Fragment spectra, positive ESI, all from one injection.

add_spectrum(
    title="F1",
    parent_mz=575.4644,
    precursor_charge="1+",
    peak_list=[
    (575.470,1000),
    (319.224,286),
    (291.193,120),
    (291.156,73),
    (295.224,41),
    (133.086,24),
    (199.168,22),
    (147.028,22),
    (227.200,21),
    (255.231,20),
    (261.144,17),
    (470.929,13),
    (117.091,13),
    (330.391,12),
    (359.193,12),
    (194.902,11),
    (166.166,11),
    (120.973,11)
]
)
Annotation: Low-mass fragments fit 133.086 C6H13O3+. No formula scored well. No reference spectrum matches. Retention 498 s.

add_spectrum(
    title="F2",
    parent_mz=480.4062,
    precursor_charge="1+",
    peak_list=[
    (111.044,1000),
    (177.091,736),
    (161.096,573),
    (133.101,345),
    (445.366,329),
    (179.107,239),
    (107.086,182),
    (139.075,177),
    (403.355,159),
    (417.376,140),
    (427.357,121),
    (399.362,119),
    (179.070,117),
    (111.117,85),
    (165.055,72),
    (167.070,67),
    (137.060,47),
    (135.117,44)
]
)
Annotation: Low-mass fragments fit 133.101 C10H13+, 111.117 C8H15+, 111.044 C6H7O2+, 107.086 C8H11+. No formula scored well. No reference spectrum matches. Retention 492 s.

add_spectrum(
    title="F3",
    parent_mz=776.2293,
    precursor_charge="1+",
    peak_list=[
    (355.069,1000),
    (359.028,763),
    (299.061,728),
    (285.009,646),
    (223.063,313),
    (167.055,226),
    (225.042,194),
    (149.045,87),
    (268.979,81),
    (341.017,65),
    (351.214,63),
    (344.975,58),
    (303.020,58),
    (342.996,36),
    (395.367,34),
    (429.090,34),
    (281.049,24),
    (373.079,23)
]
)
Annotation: Reads as siloxane background ion. Retention 495 s.

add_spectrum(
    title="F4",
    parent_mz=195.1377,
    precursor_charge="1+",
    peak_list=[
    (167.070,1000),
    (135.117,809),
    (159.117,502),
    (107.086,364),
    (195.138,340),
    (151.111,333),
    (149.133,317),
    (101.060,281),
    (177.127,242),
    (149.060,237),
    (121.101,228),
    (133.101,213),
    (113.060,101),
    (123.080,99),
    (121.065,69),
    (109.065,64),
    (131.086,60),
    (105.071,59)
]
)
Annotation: Low-mass fragments fit 149.133 C11H17+, 135.117 C10H15+, 133.101 C10H13+, 123.080 C8H11O+, 121.065 C8H9O+, 113.060 C6H9O2+, 109.065 C7H9O+, 107.086 C8H11+, 105.071 C8H9+, 101.060 C5H9O2+. No formula scored well. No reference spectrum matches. Retention 482 s.

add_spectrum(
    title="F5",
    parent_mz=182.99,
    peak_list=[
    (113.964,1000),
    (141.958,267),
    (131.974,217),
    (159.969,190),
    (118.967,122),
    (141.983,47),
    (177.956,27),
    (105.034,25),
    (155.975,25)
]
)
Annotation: Reads as inorganic or metal-containing ion. Retention 488 s.

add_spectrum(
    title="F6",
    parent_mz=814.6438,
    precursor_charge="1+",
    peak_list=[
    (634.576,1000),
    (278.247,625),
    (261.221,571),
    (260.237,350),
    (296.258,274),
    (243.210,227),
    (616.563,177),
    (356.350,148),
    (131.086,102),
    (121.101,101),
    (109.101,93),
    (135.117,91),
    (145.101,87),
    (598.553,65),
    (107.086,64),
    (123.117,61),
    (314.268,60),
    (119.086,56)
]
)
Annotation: Low-mass fragments fit 145.101 C11H13+, 135.117 C10H15+, 131.086 C10H11+, 123.117 C9H15+, 119.086 C9H11+, 109.101 C8H13+, 107.086 C8H11+. No formula scored well. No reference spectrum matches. Retention 485 s.

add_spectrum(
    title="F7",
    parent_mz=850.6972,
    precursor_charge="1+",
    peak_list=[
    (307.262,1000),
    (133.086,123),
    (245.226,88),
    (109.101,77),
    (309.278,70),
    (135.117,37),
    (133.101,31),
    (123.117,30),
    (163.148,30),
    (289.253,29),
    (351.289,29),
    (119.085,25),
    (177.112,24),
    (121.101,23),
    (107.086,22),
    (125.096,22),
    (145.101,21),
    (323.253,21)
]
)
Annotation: Low-mass fragments fit 133.086 C6H13O3+, 109.101 C8H13+. No formula scored well. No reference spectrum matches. Retention 499 s.

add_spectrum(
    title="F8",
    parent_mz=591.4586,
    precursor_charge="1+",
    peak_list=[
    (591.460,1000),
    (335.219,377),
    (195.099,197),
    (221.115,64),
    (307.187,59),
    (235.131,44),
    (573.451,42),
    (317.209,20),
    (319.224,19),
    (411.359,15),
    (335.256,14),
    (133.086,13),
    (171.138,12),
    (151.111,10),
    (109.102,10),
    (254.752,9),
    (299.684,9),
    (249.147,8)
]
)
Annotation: No formula scored well. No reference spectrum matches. Retention 483 s.

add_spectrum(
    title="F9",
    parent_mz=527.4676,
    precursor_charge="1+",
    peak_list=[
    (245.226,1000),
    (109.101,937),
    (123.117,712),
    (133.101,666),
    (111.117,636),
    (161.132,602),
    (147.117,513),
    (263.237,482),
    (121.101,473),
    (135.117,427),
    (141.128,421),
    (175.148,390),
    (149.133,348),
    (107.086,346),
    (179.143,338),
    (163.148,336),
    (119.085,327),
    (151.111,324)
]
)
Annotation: Low-mass fragments fit 163.148 C12H19+, 161.132 C12H17+, 149.133 C11H17+, 147.117 C11H15+, 141.128 C9H17O+, 135.117 C10H15+, 133.101 C10H13+, 123.117 C9H15+, 119.085 C9H11+, 111.117 C8H15+, 109.101 C8H13+, 107.086 C8H11+. No formula scored well. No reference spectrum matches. Retention 494 s.

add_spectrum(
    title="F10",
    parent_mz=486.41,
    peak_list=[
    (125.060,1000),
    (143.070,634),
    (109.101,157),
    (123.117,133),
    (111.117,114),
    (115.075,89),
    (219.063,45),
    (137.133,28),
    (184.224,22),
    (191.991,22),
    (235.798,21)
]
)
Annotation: Low-mass fragments fit 143.070 C7H11O3+, 125.060 C7H9O2+, 123.117 C9H15+, 115.075 C6H11O2+, 111.117 C8H15+, 109.101 C8H13+. No formula scored well. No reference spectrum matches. Retention 489 s.

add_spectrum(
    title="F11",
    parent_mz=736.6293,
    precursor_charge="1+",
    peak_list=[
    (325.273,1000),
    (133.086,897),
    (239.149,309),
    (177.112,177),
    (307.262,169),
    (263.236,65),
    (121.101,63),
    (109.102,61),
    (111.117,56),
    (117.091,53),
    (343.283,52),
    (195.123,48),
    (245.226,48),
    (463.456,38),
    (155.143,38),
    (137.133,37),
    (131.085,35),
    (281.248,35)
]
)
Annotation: Low-mass fragments fit 133.086 C6H13O3+, 117.091 C6H13O2+, 111.117 C8H15+, 109.102 C8H13+. No formula scored well. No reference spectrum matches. Retention 485 s.

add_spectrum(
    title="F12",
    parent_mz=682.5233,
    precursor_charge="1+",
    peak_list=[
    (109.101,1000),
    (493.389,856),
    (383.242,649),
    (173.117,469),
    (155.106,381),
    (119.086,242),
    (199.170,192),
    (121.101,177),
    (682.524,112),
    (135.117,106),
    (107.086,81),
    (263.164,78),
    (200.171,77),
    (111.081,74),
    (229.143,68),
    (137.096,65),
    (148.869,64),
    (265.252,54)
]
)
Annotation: Low-mass fragments fit 155.106 C9H15O2+, 137.096 C9H13O+, 135.117 C10H15+, 119.086 C9H11+, 111.081 C7H11O+, 109.101 C8H13+, 107.086 C8H11+. No formula scored well. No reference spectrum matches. Retention 494 s.

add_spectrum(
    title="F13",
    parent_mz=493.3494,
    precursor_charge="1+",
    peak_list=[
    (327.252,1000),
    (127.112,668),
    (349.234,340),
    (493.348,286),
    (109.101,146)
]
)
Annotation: Low-mass fragments fit 127.112 C8H15O+, 109.101 C8H13+. No formula scored well. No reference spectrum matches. Retention 485 s.

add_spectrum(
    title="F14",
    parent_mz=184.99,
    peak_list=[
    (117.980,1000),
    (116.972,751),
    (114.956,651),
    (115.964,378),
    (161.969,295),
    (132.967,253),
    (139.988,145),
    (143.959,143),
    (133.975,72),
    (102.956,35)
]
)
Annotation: Reads as inorganic or metal-containing ion. Retention 488 s.

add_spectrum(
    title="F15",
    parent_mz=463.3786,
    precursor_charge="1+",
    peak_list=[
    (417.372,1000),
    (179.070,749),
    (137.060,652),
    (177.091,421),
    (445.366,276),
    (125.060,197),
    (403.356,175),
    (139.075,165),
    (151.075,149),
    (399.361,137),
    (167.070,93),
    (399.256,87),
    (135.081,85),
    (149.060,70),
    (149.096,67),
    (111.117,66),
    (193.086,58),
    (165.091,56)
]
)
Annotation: Low-mass fragments fit 149.096 C10H13O+, 135.081 C9H11O+, 125.060 C7H9O2+, 111.117 C8H15+. No formula scored well. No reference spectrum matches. Retention 489 s.

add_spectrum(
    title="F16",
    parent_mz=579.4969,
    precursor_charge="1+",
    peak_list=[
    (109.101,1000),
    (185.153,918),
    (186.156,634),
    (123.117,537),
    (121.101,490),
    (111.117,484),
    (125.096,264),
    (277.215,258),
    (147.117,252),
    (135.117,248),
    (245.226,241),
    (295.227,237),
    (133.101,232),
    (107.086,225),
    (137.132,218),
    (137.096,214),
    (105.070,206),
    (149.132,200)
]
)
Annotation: Low-mass fragments fit 149.132 C11H17+, 147.117 C11H15+, 137.132 C10H17+, 137.096 C9H13O+, 135.117 C10H15+, 133.101 C10H13+, 125.096 C8H13O+, 123.117 C9H15+, 111.117 C8H15+, 109.101 C8H13+, 107.086 C8H11+, 105.070 C8H9+. No formula scored well. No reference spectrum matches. Retention 482 s.

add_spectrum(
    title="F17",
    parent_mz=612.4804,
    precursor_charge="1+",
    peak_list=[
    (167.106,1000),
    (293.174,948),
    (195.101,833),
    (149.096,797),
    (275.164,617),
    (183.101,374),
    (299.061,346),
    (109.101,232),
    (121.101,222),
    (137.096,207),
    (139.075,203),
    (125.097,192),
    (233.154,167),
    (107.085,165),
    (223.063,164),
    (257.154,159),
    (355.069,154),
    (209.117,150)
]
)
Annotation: Low-mass fragments fit 149.096 C10H13O+, 137.096 C9H13O+, 125.097 C8H13O+, 109.101 C8H13+, 107.085 C8H11+. No formula scored well. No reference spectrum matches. Retention 487 s.

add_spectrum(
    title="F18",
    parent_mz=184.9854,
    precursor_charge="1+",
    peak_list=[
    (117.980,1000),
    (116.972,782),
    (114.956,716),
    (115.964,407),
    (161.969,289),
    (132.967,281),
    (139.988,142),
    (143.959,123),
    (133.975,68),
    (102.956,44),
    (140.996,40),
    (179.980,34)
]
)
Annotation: Reads as inorganic or metal-containing ion. Retention 494 s.

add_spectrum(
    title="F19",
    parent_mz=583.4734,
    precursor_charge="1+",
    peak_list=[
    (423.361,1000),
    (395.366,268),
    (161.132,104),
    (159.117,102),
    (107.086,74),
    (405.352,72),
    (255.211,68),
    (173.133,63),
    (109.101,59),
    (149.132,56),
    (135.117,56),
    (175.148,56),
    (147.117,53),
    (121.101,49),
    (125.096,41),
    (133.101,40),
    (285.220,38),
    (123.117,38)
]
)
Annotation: Low-mass fragments fit 173.133 C13H17+, 161.132 C12H17+, 159.117 C12H15+, 149.132 C11H17+, 147.117 C11H15+, 135.117 C10H15+, 109.101 C8H13+, 107.086 C8H11+. No formula scored well. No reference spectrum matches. Retention 484 s.

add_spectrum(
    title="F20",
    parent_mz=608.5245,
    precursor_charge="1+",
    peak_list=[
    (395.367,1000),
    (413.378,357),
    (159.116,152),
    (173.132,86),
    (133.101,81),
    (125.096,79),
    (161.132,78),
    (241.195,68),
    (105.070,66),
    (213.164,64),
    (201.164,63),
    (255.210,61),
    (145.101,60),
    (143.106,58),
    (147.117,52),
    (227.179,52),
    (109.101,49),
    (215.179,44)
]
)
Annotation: Low-mass fragments fit 173.132 C13H17+, 161.132 C12H17+, 159.116 C12H15+, 147.117 C11H15+, 145.101 C11H13+, 143.106 C8H15O2+, 133.101 C10H13+, 125.096 C8H13O+, 105.070 C8H9+. No formula scored well. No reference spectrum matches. Retention 488 s.

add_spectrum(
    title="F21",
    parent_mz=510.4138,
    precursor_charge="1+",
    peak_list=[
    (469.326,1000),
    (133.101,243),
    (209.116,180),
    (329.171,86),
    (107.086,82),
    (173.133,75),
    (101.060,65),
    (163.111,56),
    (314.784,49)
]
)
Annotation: Low-mass fragments fit 173.133 C13H17+, 133.101 C10H13+, 101.060 C5H9O2+. No formula scored well. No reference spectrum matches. Retention 492 s.

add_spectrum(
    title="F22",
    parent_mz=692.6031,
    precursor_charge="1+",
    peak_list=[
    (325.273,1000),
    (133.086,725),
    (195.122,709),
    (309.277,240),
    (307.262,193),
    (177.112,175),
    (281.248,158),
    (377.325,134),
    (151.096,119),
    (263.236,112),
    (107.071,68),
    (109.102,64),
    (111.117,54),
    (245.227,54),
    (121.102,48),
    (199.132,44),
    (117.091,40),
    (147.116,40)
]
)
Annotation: Low-mass fragments fit 151.096 C6H15O4+, 133.086 C6H13O3+, 111.117 C8H15+, 107.071 C4H11O3+. No formula scored well. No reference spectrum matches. Retention 490 s.

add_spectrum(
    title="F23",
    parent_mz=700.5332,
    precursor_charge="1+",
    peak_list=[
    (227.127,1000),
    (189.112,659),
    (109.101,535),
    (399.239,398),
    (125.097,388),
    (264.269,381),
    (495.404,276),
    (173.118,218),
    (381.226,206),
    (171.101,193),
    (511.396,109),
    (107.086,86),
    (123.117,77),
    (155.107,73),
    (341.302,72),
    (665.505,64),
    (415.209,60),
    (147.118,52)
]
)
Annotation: Low-mass fragments fit 173.118 C9H17O3+, 171.101 C9H15O3+, 155.107 C9H15O2+, 125.097 C8H13O+, 123.117 C9H15+, 109.101 C8H13+, 107.086 C8H11+. No formula scored well. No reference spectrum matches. Retention 492 s.

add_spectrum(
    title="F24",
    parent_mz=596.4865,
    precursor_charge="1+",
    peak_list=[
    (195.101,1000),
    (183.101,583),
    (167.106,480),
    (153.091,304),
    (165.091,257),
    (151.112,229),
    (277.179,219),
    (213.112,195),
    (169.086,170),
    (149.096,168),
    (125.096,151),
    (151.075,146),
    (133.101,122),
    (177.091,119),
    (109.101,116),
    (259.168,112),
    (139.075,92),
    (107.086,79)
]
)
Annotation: Low-mass fragments fit 151.112 C10H15O+, 149.096 C10H13O+, 133.101 C10H13+, 125.096 C8H13O+, 109.101 C8H13+, 107.086 C8H11+. No formula scored well. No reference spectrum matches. Retention 497 s.

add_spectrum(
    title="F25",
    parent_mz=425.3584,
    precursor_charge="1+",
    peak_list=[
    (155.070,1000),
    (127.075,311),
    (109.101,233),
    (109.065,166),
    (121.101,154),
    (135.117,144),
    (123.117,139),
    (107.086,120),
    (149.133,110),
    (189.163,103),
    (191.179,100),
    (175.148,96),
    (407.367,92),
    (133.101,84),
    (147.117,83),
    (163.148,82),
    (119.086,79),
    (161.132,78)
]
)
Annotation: Low-mass fragments fit 163.148 C12H19+, 161.132 C12H17+, 155.070 C8H11O3+, 149.133 C11H17+, 147.117 C11H15+, 135.117 C10H15+, 133.101 C10H13+, 127.075 C7H11O2+, 123.117 C9H15+, 119.086 C9H11+, 109.101 C8H13+, 109.065 C7H9O+, 107.086 C8H11+. No formula scored well. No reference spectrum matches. Retention 494 s.

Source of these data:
Listed for the study as a whole: Homo sapiens, Felis catus
MS platform: qExactive
Study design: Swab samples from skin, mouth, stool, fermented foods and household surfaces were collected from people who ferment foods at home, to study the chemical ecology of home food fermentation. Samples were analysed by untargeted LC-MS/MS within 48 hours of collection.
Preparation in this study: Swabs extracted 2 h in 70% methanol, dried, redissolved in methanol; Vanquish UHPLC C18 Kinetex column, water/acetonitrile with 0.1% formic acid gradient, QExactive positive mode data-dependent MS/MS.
Extract: 70% methanol swab extract
Method: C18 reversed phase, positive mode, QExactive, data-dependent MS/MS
Project: Fermentation Festival Samples GNPS
Tags: Fermentation
